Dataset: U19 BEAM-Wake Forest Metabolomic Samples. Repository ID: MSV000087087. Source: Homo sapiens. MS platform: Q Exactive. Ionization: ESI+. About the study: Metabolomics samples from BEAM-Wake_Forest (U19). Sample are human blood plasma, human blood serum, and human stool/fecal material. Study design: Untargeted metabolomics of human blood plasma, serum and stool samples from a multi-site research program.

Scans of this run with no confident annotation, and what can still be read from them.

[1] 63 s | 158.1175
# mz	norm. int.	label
56.0500	7	C3H6N+
60.0448	2
67.0545	2
69.0702	7	C5H9+
70.0654	3
72.0810	2
74.0239	5	C2H4NO2+
74.0603	3
78.9972	2
86.0601	5	C4H8NO+
88.0393	4
95.0855	20	C7H11+
96.0889	2
97.0077	3
102.0550	9	C4H8NO2+
106.9920	9
112.1122	100	C7H14N+
113.1155	8
114.0551	5	C5H8NO2+
118.0652	1
125.0028	7
129.0661	28
130.0502	7
130.0655	2
131.0818	3
132.0658	15
132.0811	4
158.1175	10	C8H16NO2+ (precursor)
Annotation: C8H16NO2+; most likely C8H15NO2 as [M+H]+. No structure assigned.
Structure candidates for C8H15NO2 [M+H]+, most likely first: 2-aminooct-5-enoic acid, CCC=CCCC(N)C(=O)O (46%); 2-amino-6-methylhept-5-enoic acid, CC(C)=CCCC(N)C(=O)O (5%); 5-propylpyrrolidine-2-carboxylic acid, CCCC1CCC(C(=O)O)N1 (3%); none of these (46%)

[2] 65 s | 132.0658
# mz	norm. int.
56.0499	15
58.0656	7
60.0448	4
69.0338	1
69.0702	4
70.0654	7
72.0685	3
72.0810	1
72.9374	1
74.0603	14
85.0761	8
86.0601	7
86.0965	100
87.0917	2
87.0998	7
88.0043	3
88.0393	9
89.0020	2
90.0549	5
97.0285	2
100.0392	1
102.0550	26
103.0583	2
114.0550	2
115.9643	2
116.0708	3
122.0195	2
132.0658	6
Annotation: Ion formula probably C5H10NO3+. Some main peaks are unassigned, so the spectrum may be mixed.

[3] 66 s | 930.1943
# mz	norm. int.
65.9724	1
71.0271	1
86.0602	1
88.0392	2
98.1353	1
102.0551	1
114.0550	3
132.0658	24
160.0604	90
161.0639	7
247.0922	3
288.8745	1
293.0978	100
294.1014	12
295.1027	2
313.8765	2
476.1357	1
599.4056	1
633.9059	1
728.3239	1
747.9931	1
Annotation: By mass alone: 160.0604 C6H10NO4+, 132.0658 C5H10NO3+.

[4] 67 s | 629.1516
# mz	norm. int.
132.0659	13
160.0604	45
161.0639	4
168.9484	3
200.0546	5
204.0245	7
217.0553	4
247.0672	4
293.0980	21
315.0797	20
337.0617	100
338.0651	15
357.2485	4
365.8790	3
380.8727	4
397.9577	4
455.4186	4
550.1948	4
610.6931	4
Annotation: By mass alone: 160.0604 C6H10NO4+, 132.0659 C5H10NO3+.

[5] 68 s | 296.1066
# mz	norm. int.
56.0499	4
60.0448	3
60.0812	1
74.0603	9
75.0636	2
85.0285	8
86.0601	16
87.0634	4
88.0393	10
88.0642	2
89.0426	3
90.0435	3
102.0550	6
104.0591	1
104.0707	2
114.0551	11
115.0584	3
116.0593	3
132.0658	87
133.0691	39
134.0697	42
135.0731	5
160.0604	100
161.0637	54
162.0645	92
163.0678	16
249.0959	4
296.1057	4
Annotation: By mass alone: 132.0658 C5H10NO3+, 114.0551 C5H8NO2+, 102.0550 C4H8NO2+, 88.0393 C3H6NO2+, 86.0601 C4H8NO+, 85.0285 C4H5O2+, 74.0603 C3H8NO+.

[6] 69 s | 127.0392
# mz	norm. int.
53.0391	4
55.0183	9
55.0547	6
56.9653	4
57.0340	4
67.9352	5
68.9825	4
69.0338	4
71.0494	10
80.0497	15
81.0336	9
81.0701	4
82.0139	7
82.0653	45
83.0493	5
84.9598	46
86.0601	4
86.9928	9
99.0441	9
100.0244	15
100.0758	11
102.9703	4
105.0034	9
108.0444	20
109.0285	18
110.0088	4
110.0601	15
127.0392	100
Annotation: Ion formula C6H7O3+; adduct and structure open. A better scan would help confirm this. Some main peaks are unassigned, so the spectrum may be mixed.

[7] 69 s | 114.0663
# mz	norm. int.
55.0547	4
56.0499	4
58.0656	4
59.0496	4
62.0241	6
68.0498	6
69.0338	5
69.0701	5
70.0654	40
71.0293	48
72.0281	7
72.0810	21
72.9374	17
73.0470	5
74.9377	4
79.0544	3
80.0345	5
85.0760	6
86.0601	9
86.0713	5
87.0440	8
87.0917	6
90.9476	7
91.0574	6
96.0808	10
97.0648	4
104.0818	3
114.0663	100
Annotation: C4H8N3O+; most likely C4H7N3O as [M+H]+. No structure assigned.

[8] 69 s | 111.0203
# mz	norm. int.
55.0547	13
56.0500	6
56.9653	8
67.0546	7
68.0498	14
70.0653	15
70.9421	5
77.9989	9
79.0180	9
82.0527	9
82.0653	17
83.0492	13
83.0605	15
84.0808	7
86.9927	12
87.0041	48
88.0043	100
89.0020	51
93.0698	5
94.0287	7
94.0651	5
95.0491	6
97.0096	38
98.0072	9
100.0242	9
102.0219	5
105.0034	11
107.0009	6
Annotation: No annotation.

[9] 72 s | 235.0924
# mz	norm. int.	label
56.0500	25	C3H6N+
58.0656	1
74.0603	2
86.0601	3
88.0393	3
102.0550	100	C4H8NO2+ from *CCNCC(=O)O
103.0583	4
114.0551	3
132.0658	30	C5H10NO3+
133.0691	2
134.0449	1
143.0818	3
160.0604	36	C6H10NO4+ from *CCN(CC(=O)O)CC(=O)O
161.0637	2
171.0764	2
189.0873	20	C7H13N2O4+
190.0908	2
217.0819	15	C8H13N2O5+
218.0859	1
235.0924	27	C8H15N2O6+ (precursor)
Annotation: Likely Ethylenediaminetriacetic acid, O=C(O)CNCCN(CC(=O)O)CC(=O)O (C8H14N2O6, [M+H]+).
Structure candidates for C8H14N2O6 [M+H]+, most likely first: Ethylenediaminetriacetic acid, O=C(O)CNCCN(CC(=O)O)CC(=O)O (71%); none of these (29%)

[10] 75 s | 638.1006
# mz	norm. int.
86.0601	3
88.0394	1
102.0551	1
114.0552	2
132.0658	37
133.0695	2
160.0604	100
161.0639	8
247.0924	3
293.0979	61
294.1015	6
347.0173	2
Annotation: By mass alone: 160.0604 C6H10NO4+, 132.0658 C5H10NO3+.

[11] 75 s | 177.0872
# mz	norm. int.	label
56.0500	31	C3H6N+
57.0533	1
74.0603	2
102.0550	100	C4H8NO2+ from *CCNCC(=O)O
103.0583	6
106.9920	1
128.9510	1
130.0501	2
131.0818	8	C5H11N2O2+
132.0658	4
159.0763	5	C6H11N2O3+
160.0604	5	C6H10NO4+
177.0871	12	C6H13N2O4+ (precursor)
Annotation: Likely Ethylenediaminediacetic acid, O=C(O)CNCCNCC(=O)O (C6H12N2O4, [M+H]+).
Structure candidates for C6H12N2O4 [M+H]+, most likely first: Ethylenediaminediacetic acid, O=C(O)CNCCNCC(=O)O (72%); 2-[2-aminoethyl(carboxymethyl)amino]acetic acid, NCCN(CC(=O)O)CC(=O)O (11%); none of these (17%)

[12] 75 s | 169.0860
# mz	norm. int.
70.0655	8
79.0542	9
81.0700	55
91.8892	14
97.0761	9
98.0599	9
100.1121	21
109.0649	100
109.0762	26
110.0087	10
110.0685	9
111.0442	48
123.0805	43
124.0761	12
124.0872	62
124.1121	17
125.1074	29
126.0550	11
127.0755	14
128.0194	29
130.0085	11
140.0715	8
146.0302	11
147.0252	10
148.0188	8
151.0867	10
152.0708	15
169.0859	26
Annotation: C9H13O3+; most likely C9H12O3 as [M+H]+. No structure assigned.

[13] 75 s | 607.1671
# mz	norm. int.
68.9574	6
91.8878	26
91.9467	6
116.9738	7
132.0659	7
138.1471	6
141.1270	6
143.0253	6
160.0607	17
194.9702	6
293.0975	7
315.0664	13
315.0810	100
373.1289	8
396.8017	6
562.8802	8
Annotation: By mass alone: 160.0607 C6H10NO4+, 132.0659 C5H10NO3+.

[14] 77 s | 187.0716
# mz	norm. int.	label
56.0500	18	C3H6N+
58.0656	12	C3H8N+
70.0654	4	C4H8N+
74.0603	2
84.0683	2
85.0285	1
88.0393	2
90.0551	2
99.0917	2
100.0393	1
102.0550	100	C4H8NO2+
114.0551	5	C5H8NO2+
116.0707	2
116.9517	1
118.9675	1
119.9753	1
130.0501	2
130.0740	4
131.0816	1
132.0658	4
143.0818	10	C6H11N2O2+
145.0974	2
146.0448	1
146.0603	4
160.0605	4
175.0316	1
187.0717	80	C7H11N2O4+ (precursor)
Annotation: Ion formula probably C7H11N2O4+.
Structure candidates for C7H11N2O4 [M]+, most likely first: O=C(O)C[N+]1(CC(=O)O)C=NCC1 (11%); none of these (89%)

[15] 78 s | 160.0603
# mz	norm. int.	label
56.0500	15	C3H6N+
56.9427	4
60.0448	13	C2H6NO+
72.0445	5	C3H6NO+
72.0810	7	C4H10N+
72.9374	10
74.0603	27	C3H8NO+
84.9598	4
86.0601	42	C4H8NO+
87.0634	4
88.0394	25	C3H6NO2+
90.9477	7
102.0551	29	C4H8NO2+
113.9639	66
114.0551	33	C5H8NO2+
114.0915	4
114.9564	5
116.9719	4
118.0653	17
129.0661	68
130.0501	15	C5H8NO3+
130.0695	6
131.0819	7
131.9746	13
132.0658	100	C5H10NO3+
133.0691	5
138.0344	6
160.0605	21	C6H10NO4+ (precursor)
Annotation: Ion formula C6H10NO4+; adduct and structure open.
Structure candidates, most likely first: N-(2-hydroxyethyl)iminodiacetic acid, O=C(O)CN(CCO)CC(=O)O as [M+H-H2O]+ (26%); 2-(2-oxomorpholin-4-yl)acetic acid, O=C(O)CN1CCOC(=O)C1 as [M+H]+ (5%); none of these (69%)

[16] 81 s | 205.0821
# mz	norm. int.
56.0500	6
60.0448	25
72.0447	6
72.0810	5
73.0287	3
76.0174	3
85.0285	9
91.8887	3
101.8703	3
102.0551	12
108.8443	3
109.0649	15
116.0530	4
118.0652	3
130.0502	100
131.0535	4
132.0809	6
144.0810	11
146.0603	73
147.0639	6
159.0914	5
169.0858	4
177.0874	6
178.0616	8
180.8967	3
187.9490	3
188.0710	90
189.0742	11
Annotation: Ion formula probably C7H13N2O5+. Some main peaks are unassigned, so the spectrum may be mixed.

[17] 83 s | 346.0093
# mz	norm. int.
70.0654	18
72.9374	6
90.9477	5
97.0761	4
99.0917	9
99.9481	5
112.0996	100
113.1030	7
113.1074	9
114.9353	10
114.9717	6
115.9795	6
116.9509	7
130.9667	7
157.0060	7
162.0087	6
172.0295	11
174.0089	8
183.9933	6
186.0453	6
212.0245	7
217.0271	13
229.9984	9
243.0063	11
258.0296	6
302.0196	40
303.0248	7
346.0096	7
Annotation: Mass differences fit CO2 to 302.0196. By mass alone: 113.1074 C6H13N2+, 99.0917 C5H11N2+, 70.0654 C4H8N+. Possible markers: 70.0654 (proline immonium).

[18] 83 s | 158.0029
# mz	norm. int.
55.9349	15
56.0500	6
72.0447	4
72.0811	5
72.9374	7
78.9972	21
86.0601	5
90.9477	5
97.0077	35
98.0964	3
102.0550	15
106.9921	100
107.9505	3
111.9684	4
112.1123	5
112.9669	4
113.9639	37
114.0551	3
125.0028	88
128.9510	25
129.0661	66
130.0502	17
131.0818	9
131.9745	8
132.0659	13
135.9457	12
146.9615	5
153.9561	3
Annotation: Probably not a sample metabolite as such: iron adduct ion, FeC5H10O2+. A better scan would help confirm this.

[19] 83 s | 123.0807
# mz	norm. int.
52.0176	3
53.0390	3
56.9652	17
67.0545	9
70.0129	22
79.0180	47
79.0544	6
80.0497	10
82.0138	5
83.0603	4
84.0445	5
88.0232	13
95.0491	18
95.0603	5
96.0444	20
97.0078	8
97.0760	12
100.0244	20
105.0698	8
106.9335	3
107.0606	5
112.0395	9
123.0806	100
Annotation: C8H11O+; most likely C8H10O as [M+H]+. No structure assigned.
